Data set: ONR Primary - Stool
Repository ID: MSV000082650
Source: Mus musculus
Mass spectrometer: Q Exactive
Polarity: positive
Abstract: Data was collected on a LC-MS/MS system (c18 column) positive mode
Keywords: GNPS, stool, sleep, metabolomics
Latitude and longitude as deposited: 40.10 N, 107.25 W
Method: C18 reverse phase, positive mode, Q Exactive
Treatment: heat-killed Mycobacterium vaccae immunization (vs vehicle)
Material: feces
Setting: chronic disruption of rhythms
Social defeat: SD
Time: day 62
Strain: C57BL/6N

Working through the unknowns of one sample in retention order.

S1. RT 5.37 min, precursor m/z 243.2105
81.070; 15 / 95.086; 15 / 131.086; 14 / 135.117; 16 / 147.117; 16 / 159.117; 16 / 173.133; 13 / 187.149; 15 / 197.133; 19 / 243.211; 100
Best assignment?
Best ion formula, uncertain: C18H27+. Confidence 0.78.
Peaks:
  m/z 243.211 C18H27+ precursor
  m/z 187.149 C14H19+ (C4H8 lost)
  m/z 173.133 C13H17+ (C5H10 lost)
  m/z 159.117 C12H15+ (C6H12 lost)
  m/z 147.117 C11H15+ (C7H12 lost)
  m/z 135.117 C10H15+
  m/z 131.086 C10H11+
  m/z 95.086 C7H11+
  m/z 81.070 C6H9+

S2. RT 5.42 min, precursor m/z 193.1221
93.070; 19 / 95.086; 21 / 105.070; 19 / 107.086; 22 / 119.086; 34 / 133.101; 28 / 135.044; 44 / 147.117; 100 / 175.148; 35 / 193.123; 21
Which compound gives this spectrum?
Tentatively Jasmonic acid, CCC=CCC1C(=O)CCC1CC(=O)O or a related isomer (C12H18O3, [M+H-H2O]+). Confidence 0.62.
Peaks:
  m/z 193.123 C12H17O2+ precursor
  m/z 147.117 C11H15+ (CH2O2 lost)
  m/z 135.044 C8H7O2+ (C4H10 lost)
  m/z 133.101 C10H13+ (C2H4O2 lost)
  m/z 119.086 C9H11+ (C3H6O2 lost)
  m/z 107.086 C8H11+ (C4H6O2 lost)
  m/z 105.070 C8H9+ (C4H8O2 lost)
  m/z 95.086 C7H11+ (C5H6O2 lost)
  m/z 93.070 C7H9+
Structure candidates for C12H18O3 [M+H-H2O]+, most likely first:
  0.13 Jasmonic acid, CCC=CCC1C(=O)CCC1CC(=O)O
  0.87 other

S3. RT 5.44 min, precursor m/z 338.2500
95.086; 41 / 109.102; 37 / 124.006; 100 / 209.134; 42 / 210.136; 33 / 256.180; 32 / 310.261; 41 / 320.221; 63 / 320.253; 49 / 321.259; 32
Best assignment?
Low-mass fragments fit 109.102 C8H13+, 95.086 C7H11+.

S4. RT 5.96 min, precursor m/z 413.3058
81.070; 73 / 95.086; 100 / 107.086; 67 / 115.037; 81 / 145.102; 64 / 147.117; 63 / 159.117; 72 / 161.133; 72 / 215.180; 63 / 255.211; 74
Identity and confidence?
Low-mass fragments fit 161.133 C12H17+, 159.117 C12H15+, 147.117 C11H15+, 145.102 C11H13+, 107.086 C8H11+, 95.086 C7H11+, 81.070 C6H9+.

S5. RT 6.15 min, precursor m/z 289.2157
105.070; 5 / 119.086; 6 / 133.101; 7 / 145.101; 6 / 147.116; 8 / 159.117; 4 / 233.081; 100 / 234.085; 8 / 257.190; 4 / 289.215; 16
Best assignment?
Best ion formula, uncertain: C19H29O2+. This scan alone may not settle the call. Much of the strong signal is not assigned to this ion.

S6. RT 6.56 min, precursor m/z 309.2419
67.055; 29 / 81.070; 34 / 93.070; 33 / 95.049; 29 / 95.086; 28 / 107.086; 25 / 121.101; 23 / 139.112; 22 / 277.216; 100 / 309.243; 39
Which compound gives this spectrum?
Tentatively the lipid FA 18:3;O methyl ester (C19H32O3, [M+H]+). Confidence 0.63.
Peaks:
  m/z 309.243 C19H33O3+ precursor
  m/z 277.216 C18H29O2+ (CH4O lost)
  m/z 139.112 C9H15O+
  m/z 121.101 C9H13+
  m/z 107.086 C8H11+
  m/z 95.086 C7H11+
  m/z 95.049 C6H7O+
  m/z 93.070 C7H9+
  m/z 81.070 C6H9+
  m/z 67.055 C5H7+

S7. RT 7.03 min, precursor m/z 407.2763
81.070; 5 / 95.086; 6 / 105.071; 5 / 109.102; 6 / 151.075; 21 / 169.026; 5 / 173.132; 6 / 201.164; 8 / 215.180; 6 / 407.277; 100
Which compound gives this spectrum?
Low-mass fragments fit 173.132 C13H17+, 109.102 C8H13+, 95.086 C7H11+, 81.070 C6H9+. Candidate ion formulas, none certain: C22H40NaO5+ (74% of fragment height).

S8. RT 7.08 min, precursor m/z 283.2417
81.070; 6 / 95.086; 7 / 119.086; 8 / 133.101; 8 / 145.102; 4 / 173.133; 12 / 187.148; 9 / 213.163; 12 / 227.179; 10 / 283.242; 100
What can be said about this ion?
Best ion formula, uncertain: C21H31+. Confidence 0.77.
Peaks:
  m/z 283.242 C21H31+ precursor
  m/z 227.179 C17H23+ (C4H8 lost)
  m/z 213.163 C16H21+ (C5H10 lost)
  m/z 187.148 C14H19+ (C7H12 lost)
  m/z 173.133 C13H17+
  m/z 145.102 C11H13+
  m/z 133.101 C10H13+
  m/z 119.086 C9H11+
  m/z 95.086 C7H11+
  m/z 81.070 C6H9+

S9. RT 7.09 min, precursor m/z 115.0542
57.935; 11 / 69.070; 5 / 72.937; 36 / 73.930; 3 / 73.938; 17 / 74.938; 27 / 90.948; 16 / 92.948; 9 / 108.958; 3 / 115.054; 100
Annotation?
Best ion formula, uncertain: C9H7+. Possibly formed in the source.

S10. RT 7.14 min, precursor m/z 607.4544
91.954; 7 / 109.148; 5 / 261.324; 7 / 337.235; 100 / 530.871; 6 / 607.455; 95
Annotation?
Best ion formula, uncertain: C34H64NaO7+. Confidence 0.69.
Peaks:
  m/z 607.455 C34H64NaO7+ precursor
  m/z 337.235 C18H34NaO4+

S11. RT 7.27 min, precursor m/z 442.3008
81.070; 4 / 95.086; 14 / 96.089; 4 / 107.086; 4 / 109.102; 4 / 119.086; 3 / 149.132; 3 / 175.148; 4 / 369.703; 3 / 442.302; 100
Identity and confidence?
Tentatively Maxacalcitol, C=C1C(=CC=C2CCCC3(C)C2CCC3C(C)OCCC(C)(C)O)CC(O)CC1O (C26H42O4, [M+Na]+). The selected precursor is its M+1 isotope peak. Confidence 0.51.

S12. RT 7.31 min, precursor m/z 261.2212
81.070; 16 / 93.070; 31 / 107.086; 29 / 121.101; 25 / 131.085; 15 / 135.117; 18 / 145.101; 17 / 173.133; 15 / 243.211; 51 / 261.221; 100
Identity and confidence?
Tentatively the lipid FA 18:3 (C18H30O2, [M+H-H2O]+). Confidence 0.53.
Peaks:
  m/z 261.221 C18H29O+ precursor
  m/z 243.211 C18H27+ (H2O lost)
  m/z 173.133 C13H17+ (C5H12O lost)
  m/z 145.101 C11H13+
  m/z 135.117 C10H15+
  m/z 131.085 C10H11+
  m/z 121.101 C9H13+
  m/z 107.086 C8H11+
  m/z 93.070 C7H9+
  m/z 81.070 C6H9+

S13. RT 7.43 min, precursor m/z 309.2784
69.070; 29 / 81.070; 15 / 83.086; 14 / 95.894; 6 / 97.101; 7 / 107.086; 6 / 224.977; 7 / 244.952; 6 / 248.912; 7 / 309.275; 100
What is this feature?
Candidate ion formulas, none certain: C20H37O2+ (64% of fragment height). If C20H37O2+: assigned ions: 107.086 C8H11+, 97.101 C7H13+, 83.086 C6H11+, 81.070 C6H9+, 69.070 C5H9+.

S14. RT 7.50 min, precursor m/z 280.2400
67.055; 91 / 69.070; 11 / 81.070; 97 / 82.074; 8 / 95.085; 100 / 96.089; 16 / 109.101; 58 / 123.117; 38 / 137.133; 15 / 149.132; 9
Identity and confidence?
Low-mass fragments fit 137.133 C10H17+, 123.117 C9H15+, 109.101 C8H13+, 95.085 C7H11+, 81.070 C6H9+, 69.070 C5H9+, 67.055 C5H7+.

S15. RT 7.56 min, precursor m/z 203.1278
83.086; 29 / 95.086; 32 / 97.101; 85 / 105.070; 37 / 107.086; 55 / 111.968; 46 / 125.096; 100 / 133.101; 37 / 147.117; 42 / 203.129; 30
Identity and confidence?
Tentatively Sebacic acid, O=C(O)CCCCCCCCC(=O)O or a related isomer (C10H18O4, [M+H]+). Confidence 0.68.
Peaks:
  m/z 203.129 C10H19O4+ precursor
  m/z 125.096 C8H13O+ (C2H6O3 lost)
  m/z 107.086 C8H11+ (C2H8O4 lost)
  m/z 105.070 C8H9+ (C2H10O4 lost)
  m/z 97.101 C7H13+
  m/z 95.086 C7H11+
  m/z 83.086 C6H11+
Structure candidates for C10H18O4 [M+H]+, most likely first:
  0.26 COC(=O)CCCCCCCC(=O)O
  0.20 Sebacic acid, O=C(O)CCCCCCCCC(=O)O
  0.54 other

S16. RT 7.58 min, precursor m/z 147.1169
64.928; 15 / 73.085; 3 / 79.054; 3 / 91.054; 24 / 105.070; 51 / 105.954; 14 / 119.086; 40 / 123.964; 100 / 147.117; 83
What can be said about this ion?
Best ion formula, uncertain: C11H15+.

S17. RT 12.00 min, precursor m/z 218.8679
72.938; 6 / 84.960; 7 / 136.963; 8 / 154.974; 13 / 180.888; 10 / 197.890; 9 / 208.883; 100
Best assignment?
Likely inorganic or metal-containing ion. Confidence 0.80.
